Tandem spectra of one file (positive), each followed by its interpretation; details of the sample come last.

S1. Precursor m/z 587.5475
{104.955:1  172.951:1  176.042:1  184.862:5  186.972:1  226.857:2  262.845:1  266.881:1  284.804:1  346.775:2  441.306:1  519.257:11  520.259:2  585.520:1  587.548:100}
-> Likely inorganic or metal-containing ion. A better scan would help confirm this. Confidence 0.78. It comes off at 419 s.

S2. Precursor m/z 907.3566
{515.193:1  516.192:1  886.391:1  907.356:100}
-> Best ion formula, uncertain: C42H60NaO20+. A better scan would help confirm this. It comes off at 396 s.

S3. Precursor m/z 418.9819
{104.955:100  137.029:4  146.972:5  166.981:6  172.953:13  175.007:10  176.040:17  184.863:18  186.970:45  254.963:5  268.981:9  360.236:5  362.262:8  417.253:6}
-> Likely inorganic or metal-containing ion. Confidence 0.80. It comes off at 473 s.

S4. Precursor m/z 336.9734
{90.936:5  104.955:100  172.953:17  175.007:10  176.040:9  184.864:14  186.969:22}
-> Likely inorganic or metal-containing ion. Confidence 0.80. It comes off at 464 s.

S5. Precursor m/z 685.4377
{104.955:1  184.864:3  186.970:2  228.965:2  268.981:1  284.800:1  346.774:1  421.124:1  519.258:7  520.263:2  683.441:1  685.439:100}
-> Best ion formula, uncertain: C42H63NaO4P+. This ion alone may not settle the call. It comes off at 411 s.

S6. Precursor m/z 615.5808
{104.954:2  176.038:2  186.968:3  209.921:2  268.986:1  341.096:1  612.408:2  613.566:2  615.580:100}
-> Likely inorganic or metal-containing ion. Confidence 0.80. It comes off at 530 s.

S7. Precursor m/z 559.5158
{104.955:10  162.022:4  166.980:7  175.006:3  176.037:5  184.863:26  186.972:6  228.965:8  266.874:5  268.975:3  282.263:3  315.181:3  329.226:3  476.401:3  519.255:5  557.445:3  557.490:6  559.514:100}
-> Likely inorganic or metal-containing ion. Confidence 0.80. It comes off at 449 s.

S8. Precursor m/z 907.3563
{124.053:1(C7H8O2+•)  515.196:1  907.356:100(C42H60NaO20+ (precursor))}
-> Best ion formula, uncertain: C42H60NaO20+. A better scan would help confirm this. Confidence 0.70. It comes off at 394 s.

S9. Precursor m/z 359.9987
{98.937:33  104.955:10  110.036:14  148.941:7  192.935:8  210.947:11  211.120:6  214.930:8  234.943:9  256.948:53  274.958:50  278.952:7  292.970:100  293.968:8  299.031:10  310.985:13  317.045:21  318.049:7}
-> Likely inorganic or metal-containing ion. Confidence 0.80. It comes off at 587 s.

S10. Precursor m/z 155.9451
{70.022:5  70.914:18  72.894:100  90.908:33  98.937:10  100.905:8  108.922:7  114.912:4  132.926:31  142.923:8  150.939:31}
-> Likely inorganic or metal-containing ion. Confidence 0.80. It comes off at 575 s.

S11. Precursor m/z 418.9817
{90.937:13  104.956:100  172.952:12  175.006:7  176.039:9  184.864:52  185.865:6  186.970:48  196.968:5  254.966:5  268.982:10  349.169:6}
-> Likely inorganic or metal-containing ion. Confidence 0.80. It comes off at 441 s.

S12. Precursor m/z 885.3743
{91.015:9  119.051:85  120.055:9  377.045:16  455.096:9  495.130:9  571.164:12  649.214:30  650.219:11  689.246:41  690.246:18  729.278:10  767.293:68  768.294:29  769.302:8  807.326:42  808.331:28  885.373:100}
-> Best ion formula, uncertain: C42H61O20+. This ion alone may not settle the call. It comes off at 396 s.

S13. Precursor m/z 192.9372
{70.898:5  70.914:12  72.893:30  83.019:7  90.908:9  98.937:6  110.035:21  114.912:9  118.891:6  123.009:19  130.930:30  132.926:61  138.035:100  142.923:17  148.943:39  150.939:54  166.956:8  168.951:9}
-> Likely inorganic or metal-containing ion. Confidence 0.80. It comes off at 579 s.

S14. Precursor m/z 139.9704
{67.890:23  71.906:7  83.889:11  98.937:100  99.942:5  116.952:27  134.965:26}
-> Likely inorganic or metal-containing ion. Confidence 0.80. It comes off at 578 s.

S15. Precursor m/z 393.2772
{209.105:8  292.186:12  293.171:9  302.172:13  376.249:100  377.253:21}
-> Losses from the precursor: NH3 to 376.249. Ranked ion formulas (unconfirmed): C22H37N2O4+ 0.46. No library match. It comes off at 265 s.

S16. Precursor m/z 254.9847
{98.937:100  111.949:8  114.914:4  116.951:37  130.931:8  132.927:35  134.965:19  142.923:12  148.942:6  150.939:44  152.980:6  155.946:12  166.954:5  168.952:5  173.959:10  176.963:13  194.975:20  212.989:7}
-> Likely inorganic or metal-containing ion. Confidence 0.80. It comes off at 601 s.

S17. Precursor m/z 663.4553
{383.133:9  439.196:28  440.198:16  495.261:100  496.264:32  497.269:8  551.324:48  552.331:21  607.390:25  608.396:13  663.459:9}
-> Best ion formula, uncertain: C42H64O4P+. The call may need more than this one scan. It comes off at 504 s.

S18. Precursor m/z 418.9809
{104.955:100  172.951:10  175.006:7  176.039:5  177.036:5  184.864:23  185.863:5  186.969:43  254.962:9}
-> Likely inorganic or metal-containing ion. Confidence 0.80. It comes off at 387 s.

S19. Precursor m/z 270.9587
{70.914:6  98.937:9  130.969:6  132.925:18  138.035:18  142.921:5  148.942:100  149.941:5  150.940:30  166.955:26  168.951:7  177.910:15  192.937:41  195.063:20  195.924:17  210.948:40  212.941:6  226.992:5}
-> Likely inorganic or metal-containing ion. Confidence 0.80. It comes off at 600 s.

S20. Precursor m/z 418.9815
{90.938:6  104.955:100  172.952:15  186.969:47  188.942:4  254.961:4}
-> Likely inorganic or metal-containing ion. Confidence 0.80. It comes off at 568 s.

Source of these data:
Organism: Paenibacillus
Instrument: impact HD
Preparation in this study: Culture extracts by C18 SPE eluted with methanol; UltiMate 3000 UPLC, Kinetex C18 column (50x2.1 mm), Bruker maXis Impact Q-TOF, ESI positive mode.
Medium: BHI
Time: 96 h
Material: bacterial culture extract
Treatment: no additive
Dataset: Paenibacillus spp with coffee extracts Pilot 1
